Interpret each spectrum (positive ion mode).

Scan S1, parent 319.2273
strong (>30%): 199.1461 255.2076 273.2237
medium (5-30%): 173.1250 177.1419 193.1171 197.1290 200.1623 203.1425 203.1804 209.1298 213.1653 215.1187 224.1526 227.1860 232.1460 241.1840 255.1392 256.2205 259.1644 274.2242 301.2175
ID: Tentative composition C20H31O3+. Some main peaks are unassigned, so the spectrum may be mixed. Retention time: 360 s.

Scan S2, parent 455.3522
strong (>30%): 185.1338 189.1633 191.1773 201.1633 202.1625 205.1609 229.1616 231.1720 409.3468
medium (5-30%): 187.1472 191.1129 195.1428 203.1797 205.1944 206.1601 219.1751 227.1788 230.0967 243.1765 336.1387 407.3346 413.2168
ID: The ion is C30H47O3+. Retention time: 348 s.

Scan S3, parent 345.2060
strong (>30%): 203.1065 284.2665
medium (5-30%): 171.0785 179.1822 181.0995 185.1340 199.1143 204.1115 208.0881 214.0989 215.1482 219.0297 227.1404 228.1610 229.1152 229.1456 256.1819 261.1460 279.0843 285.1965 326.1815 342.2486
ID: Tentative composition C21H29O4+. Retention time: 340 s.

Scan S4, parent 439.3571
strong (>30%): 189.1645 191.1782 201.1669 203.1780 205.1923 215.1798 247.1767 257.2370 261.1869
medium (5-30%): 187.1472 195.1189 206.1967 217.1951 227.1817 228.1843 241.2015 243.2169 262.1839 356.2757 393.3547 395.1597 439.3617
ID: Tentative composition C30H47O2+. Some main peaks are unassigned, so the spectrum may be mixed. Retention time: 365 s.

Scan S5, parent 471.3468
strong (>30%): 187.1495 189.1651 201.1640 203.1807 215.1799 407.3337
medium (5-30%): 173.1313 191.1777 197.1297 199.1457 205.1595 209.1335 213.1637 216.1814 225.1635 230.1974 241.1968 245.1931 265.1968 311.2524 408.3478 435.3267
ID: The ion is C30H47O4+. Retention time: 345 s.

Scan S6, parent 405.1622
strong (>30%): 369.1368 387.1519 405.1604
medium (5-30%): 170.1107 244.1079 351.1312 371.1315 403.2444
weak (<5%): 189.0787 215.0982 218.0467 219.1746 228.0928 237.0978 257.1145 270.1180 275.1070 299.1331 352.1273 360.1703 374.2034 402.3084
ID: Neutral losses: H2O to 387.1519, 3 H2O to 351.1312. Retention time: 369 s.

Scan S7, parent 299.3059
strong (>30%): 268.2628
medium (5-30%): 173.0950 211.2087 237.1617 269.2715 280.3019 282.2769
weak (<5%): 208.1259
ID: Ion C18H39N2O+, likely [M+H]+ of C18H38N2O; structure open. A better scan would help confirm this. Retention time: 361 s.
Annotated peaks: 268.2628 C17H34NO+

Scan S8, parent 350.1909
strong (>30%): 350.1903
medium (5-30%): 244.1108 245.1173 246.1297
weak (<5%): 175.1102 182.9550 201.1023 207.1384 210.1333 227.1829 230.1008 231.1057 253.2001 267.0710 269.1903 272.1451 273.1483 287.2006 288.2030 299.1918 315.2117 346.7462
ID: Neutral losses: C6H6 to 272.1451. Retention time: 351 s.

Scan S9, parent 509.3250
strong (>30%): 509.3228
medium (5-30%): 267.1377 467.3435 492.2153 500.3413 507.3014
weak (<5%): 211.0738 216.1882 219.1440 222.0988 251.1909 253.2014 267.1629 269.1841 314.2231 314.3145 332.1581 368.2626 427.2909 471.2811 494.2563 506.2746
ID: Tentative composition C30H46NaO5+. A better scan would help confirm this. Retention time: 353 s.

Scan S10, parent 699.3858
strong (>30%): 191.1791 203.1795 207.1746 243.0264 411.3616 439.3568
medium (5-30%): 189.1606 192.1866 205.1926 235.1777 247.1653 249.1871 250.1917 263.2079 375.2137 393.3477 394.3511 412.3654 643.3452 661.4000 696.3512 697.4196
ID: Ion C36H60O11P+, likely [M+H]+ of C36H59O11P; structure open. Retention time: 347 s.
Annotated peaks: 439.3568 C30H47O2+; 411.3616 C29H47O+; 393.3477 C22H50O3P+; 375.2137 C15H36O8P+; 250.1917 C16H26O2+•; 243.0264 C6H12O8P+; 207.1746 C14H23O+; 203.1795 C15H23+; 191.1791 C14H23+
Structure candidates for C36H59O11P [M+H]+, most likely first: CC1(C)CCC2(C(=O)OC3OC(COP(=O)(O)O)C(O)C(O)C3O)CCC3(C)C(=CCC4C5(C)CCC(O)C(C)(C)C5CCC43C)C2C1 (in silico) (11%); something else (89%)

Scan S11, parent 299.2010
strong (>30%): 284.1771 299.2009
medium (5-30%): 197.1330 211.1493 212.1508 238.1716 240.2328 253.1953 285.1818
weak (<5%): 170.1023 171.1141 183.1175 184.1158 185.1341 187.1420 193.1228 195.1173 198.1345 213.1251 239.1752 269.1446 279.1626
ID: The ion is C20H27O2+. A better scan would help confirm this. Retention time: 330 s.
Annotated peaks: 299.2009 precursor; 284.1771 C19H24O2+•; 253.1953 C19H25+; 238.1716 C18H22+•; 197.1330 C15H17+; 195.1173 C15H15+; 193.1228 C12H17O2+; 183.1175 C14H15+

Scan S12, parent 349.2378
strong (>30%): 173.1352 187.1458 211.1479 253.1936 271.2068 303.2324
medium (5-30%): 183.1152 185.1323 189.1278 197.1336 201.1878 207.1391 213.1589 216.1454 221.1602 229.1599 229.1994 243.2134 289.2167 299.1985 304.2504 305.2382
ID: The ion is C21H33O4+. Some main peaks are unassigned, so the spectrum may be mixed. Retention time: 335 s.

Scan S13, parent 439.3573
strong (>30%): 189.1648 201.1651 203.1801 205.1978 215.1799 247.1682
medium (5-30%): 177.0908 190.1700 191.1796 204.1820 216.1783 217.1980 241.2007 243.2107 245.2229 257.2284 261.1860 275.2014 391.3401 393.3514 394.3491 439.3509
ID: The ion is C30H47O2+. A better scan would help confirm this. Retention time: 366 s.

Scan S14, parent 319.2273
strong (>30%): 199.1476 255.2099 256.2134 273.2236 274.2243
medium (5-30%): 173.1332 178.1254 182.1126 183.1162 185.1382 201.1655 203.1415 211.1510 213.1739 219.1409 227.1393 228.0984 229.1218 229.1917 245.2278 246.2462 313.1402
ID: Tentative composition C20H31O3+. Retention time: 356 s.

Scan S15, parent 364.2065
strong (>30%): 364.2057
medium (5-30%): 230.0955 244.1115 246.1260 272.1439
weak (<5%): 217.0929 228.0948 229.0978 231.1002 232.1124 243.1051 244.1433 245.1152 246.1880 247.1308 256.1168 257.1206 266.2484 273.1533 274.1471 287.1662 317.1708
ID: Tentative composition C27H26N+. A better scan would help confirm this. Retention time: 366 s.
Annotated peaks: 364.2057 precursor; 272.1439 C20H18N+; 244.1115 C18H14N+; 243.1051 C18H13N+•; 232.1124 C17H14N+; 230.0955 C17H12N+

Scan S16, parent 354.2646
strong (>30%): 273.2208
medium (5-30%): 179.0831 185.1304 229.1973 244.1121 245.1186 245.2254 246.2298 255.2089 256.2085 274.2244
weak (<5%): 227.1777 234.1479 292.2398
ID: The ion is C20H36NO4+. A better scan would help confirm this. Retention time: 357 s.
Annotated peaks: 273.2208 C19H29O+; 245.2254 C18H29+
Structure candidates for C20H32O4 [M+NH4]+, most likely first: Dihydroflexibilide, CC1=CCCC(C)(O)C2CC(CCC3(C)OC3CC1)C(C)C(=O)O2 (15%); something else (85%)

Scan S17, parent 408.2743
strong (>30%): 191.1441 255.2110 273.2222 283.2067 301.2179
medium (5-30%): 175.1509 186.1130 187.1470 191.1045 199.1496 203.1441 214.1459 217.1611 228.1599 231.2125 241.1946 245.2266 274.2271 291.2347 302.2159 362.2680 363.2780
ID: Ion C23H38NO5+, likely [M+H]+ of C23H37NO5; structure open. Retention time: 344 s.
Annotated peaks: 362.2680 C22H36NO3+; 283.2067 C20H27O+; 273.2222 C19H29O+; 255.2110 C19H27+; 245.2266 C18H29+; 241.1946 C18H25+; 228.1599 C12H22NO3+; 187.1470 C14H19+; 186.1130 C9H16NO3+

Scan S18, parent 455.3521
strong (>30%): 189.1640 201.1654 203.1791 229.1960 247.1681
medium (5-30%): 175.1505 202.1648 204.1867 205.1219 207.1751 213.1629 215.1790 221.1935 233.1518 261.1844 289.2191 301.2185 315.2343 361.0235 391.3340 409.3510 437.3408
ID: Ion C30H47O3+, likely [M+H]+ of C30H46O3; structure open. Retention time: 345 s.
Annotated peaks: 437.3408 C30H45O2+; 391.3340 C29H43+; 261.1844 C17H25O2+; 247.1681 C16H23O2+; 229.1960 C17H25+; 215.1790 C16H23+; 213.1629 C16H21+; 207.1751 C14H23O+; 205.1219 C13H17O2+; 204.1867 C15H24+•; 203.1791 C15H23+; 189.1640 C14H21+

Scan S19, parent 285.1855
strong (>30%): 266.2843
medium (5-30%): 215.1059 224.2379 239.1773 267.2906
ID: The ion is C19H25O2+. A better scan would help confirm this. Some main peaks are unassigned, so the spectrum may be mixed. Retention time: 328 s.

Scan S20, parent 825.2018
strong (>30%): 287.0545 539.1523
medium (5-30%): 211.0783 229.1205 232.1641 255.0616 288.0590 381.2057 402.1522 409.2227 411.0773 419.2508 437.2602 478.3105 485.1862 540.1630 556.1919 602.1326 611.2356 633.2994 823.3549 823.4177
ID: Ion C43H37O17+, likely [M+H]+ of C43H36O17; structure open. Retention time: 339 s.
Annotated peaks: 540.1630 C28H28O11+•; 539.1523 C28H27O11+; 411.0773 C14H19O14+; 287.0545 C15H11O6+
Structure candidates for C43H36O17 [M+H]+, most likely first: CC(=O)OC1C(COC(=O)C=Cc2ccc(O)cc2)OC(Oc2c(-c3ccc(O)cc3)oc3cc(O)cc(O)c3c2=O)C(OC(=O)C=Cc2ccc(O)cc2)C1OC(C)=O (38%); CC(=O)OCC1OC(Oc2c(-c3ccc(O)cc3)oc3cc(O)cc(O)c3c2=O)C(OC(=O)C=Cc2ccc(O)cc2)C(OC(C)=O)C1OC(=O)C=Cc1ccc(O)cc1 (17%); CC(=O)OC1C(Oc2c(-c3ccc(O)cc3)oc3cc(O)cc(O)c3c2=O)OC(COC(=O)C=Cc2ccc(O)cc2)C(OC(=O)C=Cc2ccc(O)cc2)C1OC(C)=O (8%); CC(=O)OC1C(Oc2cc(O)c3c(=O)c(O)c(-c4ccc(O)cc4)oc3c2)OC(COC(=O)C=Cc2ccc(O)cc2)C(OC(=O)C=Cc2ccc(O)cc2)C1OC(C)=O (5%); something else (32%)

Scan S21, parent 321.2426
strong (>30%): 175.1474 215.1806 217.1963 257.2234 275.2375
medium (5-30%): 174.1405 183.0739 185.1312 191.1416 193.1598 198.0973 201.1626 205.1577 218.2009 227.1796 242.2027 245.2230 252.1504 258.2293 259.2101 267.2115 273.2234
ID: Tentative composition C20H33O3+. Retention time: 347 s.

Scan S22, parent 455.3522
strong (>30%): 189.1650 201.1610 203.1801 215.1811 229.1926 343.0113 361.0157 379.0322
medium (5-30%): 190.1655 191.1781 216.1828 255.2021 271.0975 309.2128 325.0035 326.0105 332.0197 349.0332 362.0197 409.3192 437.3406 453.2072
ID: The ion is C30H47O3+. Some main peaks are unassigned, so the spectrum may be mixed. Retention time: 340 s.

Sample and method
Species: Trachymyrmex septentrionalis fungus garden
Mass spectrometer: maXis
Study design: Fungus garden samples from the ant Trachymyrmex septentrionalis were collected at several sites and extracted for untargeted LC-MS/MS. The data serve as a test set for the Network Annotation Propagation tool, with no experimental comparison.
Method: C18 reversed phase, ESI, maXis Q-TOF
Extract: dichloromethane/methanol
Material: fungus garden
Data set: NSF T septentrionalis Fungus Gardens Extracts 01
